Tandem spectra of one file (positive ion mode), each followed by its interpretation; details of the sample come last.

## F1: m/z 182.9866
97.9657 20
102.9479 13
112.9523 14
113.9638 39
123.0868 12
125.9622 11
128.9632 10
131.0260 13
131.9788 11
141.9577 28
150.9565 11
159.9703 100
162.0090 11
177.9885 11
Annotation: Reads as inorganic or metal-containing ion. Estimated probability 0.65. Eluted at 12.4 min.

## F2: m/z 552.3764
86.0960 27 C5H12N+
116.0695 6
183.1495 28 C10H19N2O+
211.1437 27 C11H19N2O2+
212.1470 6
229.1560 100
230.1132 14 C9H16N3O4+
230.1565 16
244.1324 6
324.2278 24 C17H30N3O3+
326.2109 8
342.2398 17 C17H32N3O4+
439.2977 7
552.3763 79 precursor
Annotation: Likely formula C28H49N5O6 ([M+H]+, ion C28H50N5O6+). Estimated probability 0.96. Eluted at 2.8 min.
Chance of each structure for C28H49N5O6 [M+H]+: CCC(C)C(N)C(=O)N1CCCC1C(=O)NC(C(=O)N1CCCC1C(=O)NC(C(=O)O)C(C)CC)C(C)CC (in silico) 0.10 | CC(C)CC(N)C(=O)N1CCCC1C(=O)NC(CC(C)C)C(=O)N1CCCC1C(=O)NC(CC(C)C)C(=O)O 0.04 | something else 0.86

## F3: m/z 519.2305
84.0442 39 C4H6NO+
86.0960 42 C5H12N+
102.0551 56 C4H8NO2+
148.0611 32 C5H10NO4+
197.1295 29 C10H17N2O2+
215.1398 70 C10H19N2O3+
225.1244 31 C11H17N2O3+
241.0830 22 C10H13N2O5+
243.1348 41 C11H19N2O4+
259.0938 100
277.1027 66 C10H17N2O7+
354.1661 28 C16H24N3O6+
372.1784 30
519.2316 32 precursor
Annotation: Likely formula C21H34N4O11 ([M+H]+, ion C21H35N4O11+). Estimated probability 0.98. Eluted at 0.8 min.
Chance of each structure for C21H34N4O11 [M+H]+: CC(C)CC(NC(=O)C(N)CCC(=O)O)C(=O)NC(CCC(=O)O)C(=O)NC(CCC(=O)O)C(=O)O (in silico) 0.15 | something else 0.85

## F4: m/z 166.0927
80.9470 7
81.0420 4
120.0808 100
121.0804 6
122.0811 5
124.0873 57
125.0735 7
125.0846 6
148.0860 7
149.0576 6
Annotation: No confident formula. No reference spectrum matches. Eluted at 9.8 min.

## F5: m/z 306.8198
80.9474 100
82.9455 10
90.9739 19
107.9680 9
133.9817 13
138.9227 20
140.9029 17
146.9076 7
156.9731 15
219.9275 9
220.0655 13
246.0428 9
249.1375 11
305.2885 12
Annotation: Reads as inorganic or metal-containing ion. Estimated probability 0.65. Eluted at 9.0 min.

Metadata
Sample origin: Escherichia coli
Mass spectrometer: maXis 4G
Preparation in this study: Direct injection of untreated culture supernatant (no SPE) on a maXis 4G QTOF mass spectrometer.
Setting: American Gut bloom isolates
Method: direct injection, maXis 4G
Material: culture supernatant
Extract: untreated, no SPE
Data set: AMG Bloom Attack untreated supernatant
